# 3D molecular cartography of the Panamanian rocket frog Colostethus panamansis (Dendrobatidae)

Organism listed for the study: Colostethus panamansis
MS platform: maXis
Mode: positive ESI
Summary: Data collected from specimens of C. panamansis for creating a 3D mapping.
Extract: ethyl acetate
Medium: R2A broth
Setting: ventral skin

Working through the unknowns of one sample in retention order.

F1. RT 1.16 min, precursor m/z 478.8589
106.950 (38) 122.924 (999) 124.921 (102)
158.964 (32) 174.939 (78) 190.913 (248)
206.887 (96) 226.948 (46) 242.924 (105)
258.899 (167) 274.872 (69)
Reads as inorganic or metal-containing ion.

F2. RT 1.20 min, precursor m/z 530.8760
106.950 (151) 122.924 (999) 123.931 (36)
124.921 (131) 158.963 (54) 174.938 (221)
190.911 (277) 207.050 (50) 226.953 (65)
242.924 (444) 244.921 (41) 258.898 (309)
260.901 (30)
Reads as inorganic or metal-containing ion.

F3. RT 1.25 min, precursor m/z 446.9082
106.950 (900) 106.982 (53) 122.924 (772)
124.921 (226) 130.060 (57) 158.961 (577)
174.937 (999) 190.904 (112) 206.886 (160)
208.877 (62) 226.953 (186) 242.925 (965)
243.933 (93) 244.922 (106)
Reads as inorganic or metal-containing ion.
